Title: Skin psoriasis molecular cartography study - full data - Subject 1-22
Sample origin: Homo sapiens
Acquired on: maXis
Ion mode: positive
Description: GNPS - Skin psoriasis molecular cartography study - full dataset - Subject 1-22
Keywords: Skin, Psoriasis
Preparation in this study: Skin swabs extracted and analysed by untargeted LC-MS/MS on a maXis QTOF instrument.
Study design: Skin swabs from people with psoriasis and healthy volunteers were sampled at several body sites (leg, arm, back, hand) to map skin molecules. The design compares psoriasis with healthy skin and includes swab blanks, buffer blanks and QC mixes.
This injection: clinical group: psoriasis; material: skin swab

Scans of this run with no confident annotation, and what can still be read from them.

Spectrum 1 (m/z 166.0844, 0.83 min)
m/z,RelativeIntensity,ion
84.957,6,
91.062,3,
103.057,5,
120.078,75,C6H11NNa+ loss of CH2O2
120.977,4,
121.077,7,
131.051,7,
143.994,8,
149.054,10,
166.084,100,C7H13NNaO2+ (precursor)
Call: Ion C7H13NNaO2+, likely [M+Na]+ of C7H13NO2; structure open. A better scan would help confirm this.
Candidates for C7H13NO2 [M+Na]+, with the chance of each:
3-(2-ethoxyethoxy)propanenitrile, CCOCCOCCC#N 0.14
1,3-dimethylpyrrolidine-2-carboxylic acid, CC1CCN(C)C1C(=O)O 0.05
not listed 0.81

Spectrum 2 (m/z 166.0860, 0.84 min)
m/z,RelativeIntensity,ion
84.958,3,
103.052,2,
120.081,57,C8H10N+ phenylalanine immonium
121.080,3,
131.047,4,
143.995,3,
166.086,100,C9H12NO2+ (precursor)
Call: Phenylalanine, NC(Cc1ccccc1)C(=O)O; C9H11NO2, [M+H]+. No standard was run. Likely class: Carboxylic acids and derivatives. A better scan would help confirm this.
Candidates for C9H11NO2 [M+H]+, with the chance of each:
Phenylalanine, NC(Cc1ccccc1)C(=O)O 0.90
not listed 0.10

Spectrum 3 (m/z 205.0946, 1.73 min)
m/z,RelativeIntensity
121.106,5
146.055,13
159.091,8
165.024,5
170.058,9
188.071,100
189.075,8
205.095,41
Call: Ion formula probably C9H14N2NaO2+. This ion alone may not settle the call.

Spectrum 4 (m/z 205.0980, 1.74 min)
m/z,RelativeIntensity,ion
118.065,5,C8H8N+ loss of C3H5NO2
146.058,4,
159.090,7,C10H11N2+ loss of CH2O2
174.119,5,
186.957,5,
188.005,4,
188.069,100,C11H10NO2+ loss of NH3
189.073,20,
205.096,50,C11H13N2O2+ (precursor)
Call: Ion C11H13N2O2+, likely [M+H]+ of C11H12N2O2; structure open. A better scan would help confirm this.
Candidates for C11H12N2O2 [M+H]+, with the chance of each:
Tryptophan, NC(Cc1c[nH]c2ccccc12)C(=O)O 0.33
2-(1H-indol-3-ylmethylamino)acetic acid, O=C(O)CNCc1c[nH]c2ccccc12 0.16
not listed 0.51

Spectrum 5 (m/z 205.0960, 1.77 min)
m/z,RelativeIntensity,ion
146.060,7,C9H8NO+ loss of C2H5NO
188.070,100,C11H10NO2+ loss of NH3
189.072,11,
205.096,22,C11H13N2O2+ (precursor)
Call: [M+H]+ of C11H12N2O2; a weak lead is Tryptophan, NC(Cc1c[nH]c2ccccc12)C(=O)O or something close to it. A better scan would help confirm this.
Candidates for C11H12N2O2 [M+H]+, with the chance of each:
Tryptophan, NC(Cc1c[nH]c2ccccc12)C(=O)O 0.37
not listed 0.63

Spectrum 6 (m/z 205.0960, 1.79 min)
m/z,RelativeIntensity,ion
146.060,17,C9H8NO+ loss of C2H5NO
159.091,7,C10H11N2+ tryptophan immonium
188.070,100,C11H10NO2+ loss of NH3
189.077,13,C11H11NO2+•
205.096,23,C11H13N2O2+ (precursor)
Call: Likely Tryptophan, NC(Cc1c[nH]c2ccccc12)C(=O)O (C11H12N2O2, [M+H]+). Likely class: Indoles and derivatives.
Candidates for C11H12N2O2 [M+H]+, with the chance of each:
Tryptophan, NC(Cc1c[nH]c2ccccc12)C(=O)O 0.82
not listed 0.18

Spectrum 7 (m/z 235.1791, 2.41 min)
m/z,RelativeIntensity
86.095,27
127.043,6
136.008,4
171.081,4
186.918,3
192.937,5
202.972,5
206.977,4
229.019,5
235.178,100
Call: Ion formula probably C14H23N2O+. A better scan would help confirm this.

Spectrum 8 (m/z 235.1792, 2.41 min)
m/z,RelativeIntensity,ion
86.097,14,C5H12N+ loss of C9H11NO
121.062,4,
173.074,5,
235.180,100,C14H23N2O+ (precursor)
Call: Ion C14H23N2O+, likely [M+H]+ of C14H22N2O; structure open.

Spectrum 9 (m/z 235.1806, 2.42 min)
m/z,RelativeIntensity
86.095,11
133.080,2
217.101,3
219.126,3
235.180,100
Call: Ion formula probably C14H23N2O+. A better scan would help confirm this.

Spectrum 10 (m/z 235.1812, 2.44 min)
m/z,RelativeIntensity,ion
86.096,14,C5H12N+ loss of C9H11NO
87.096,2,
100.113,4,
217.105,2,
227.066,2,
235.180,100,C14H23N2O+ (precursor)
Call: Ion C14H23N2O+, likely [M+H]+ of C14H22N2O; structure open.

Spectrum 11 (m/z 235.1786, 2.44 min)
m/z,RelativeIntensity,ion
86.096,18,C5H12N+ loss of C9H11NO
94.037,3,
128.108,5,C7H14NO+ loss of C7H9N
153.128,2,C10H17O+ loss of C4H6N2
164.963,3,
192.946,3,
220.090,4,
235.181,100,C14H23N2O+ (precursor)
Call: Ion C14H23N2O+, likely [M+H]+ of C14H22N2O; structure open. A better scan would help confirm this.

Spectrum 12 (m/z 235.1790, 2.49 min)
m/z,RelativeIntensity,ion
86.097,16,C5H12N+ loss of C9H11NO
87.097,3,
95.084,2,
100.076,2,C5H10NO+ loss of C9H13N
148.048,3,
225.064,2,
235.180,100,C14H23N2O+ (precursor)
Call: Ion C14H23N2O+, likely [M+H]+ of C14H22N2O; structure open.

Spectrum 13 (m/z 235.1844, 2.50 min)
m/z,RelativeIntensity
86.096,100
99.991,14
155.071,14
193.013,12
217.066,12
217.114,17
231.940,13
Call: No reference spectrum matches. No formula scored well. Fragments with one fitting formula: 86.096 C5H12N+. Possible markers: 86.096 (leucine or isoleucine immonium).

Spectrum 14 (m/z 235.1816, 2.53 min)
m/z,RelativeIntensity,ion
86.096,18,C5H12N+ loss of C9H11NO
87.098,2,
195.913,2,
235.182,100,C14H23N2O+ (precursor)
Call: Ion formula probably C14H23N2O+.

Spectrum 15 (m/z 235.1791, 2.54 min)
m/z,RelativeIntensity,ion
86.097,15,C5H12N+ loss of C9H11NO
87.106,1,
125.058,1,
141.054,1,
206.093,1,
211.014,1,
235.180,100,C14H23N2O+ (precursor)
Call: Ion formula probably C14H23N2O+.

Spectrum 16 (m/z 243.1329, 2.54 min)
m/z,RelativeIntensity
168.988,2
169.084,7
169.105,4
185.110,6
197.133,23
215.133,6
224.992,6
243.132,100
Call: Ion formula C11H19N2O4+; adduct and structure open. A better scan would help confirm this.

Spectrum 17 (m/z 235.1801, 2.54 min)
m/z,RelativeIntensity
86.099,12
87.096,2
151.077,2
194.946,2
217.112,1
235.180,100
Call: Ion C14H23N2O+, likely [M+H]+ of C14H22N2O; structure open.

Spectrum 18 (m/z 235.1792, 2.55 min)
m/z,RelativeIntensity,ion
86.096,26,C5H12N+ loss of C9H11NO
87.096,3,
112.993,3,
161.062,2,
176.976,2,
235.181,100,C14H23N2O+ (precursor)
Call: Ion C14H23N2O+, likely [M+H]+ of C14H22N2O; structure open.

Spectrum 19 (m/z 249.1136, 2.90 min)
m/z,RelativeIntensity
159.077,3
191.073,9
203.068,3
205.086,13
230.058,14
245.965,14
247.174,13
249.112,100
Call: Ion formula probably C14H17O4+. A better scan would help confirm this.

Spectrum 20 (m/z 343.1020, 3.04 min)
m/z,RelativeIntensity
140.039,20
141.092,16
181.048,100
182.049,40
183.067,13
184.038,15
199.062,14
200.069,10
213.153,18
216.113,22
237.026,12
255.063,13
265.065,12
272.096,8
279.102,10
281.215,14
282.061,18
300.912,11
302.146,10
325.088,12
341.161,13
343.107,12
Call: Ion formula probably C15H19O9+. A better scan would help confirm this.

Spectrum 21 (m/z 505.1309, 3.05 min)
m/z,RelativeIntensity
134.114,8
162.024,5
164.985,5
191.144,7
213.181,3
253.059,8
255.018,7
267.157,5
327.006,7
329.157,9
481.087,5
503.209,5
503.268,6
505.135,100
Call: Ion formula probably C22H26NaO12+. A better scan would help confirm this.

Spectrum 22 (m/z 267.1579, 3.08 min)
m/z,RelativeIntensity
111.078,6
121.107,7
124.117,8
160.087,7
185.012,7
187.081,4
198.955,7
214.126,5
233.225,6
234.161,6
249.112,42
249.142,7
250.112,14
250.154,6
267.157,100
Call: Ion formula C15H23O4+; adduct and structure open. A better scan would help confirm this.
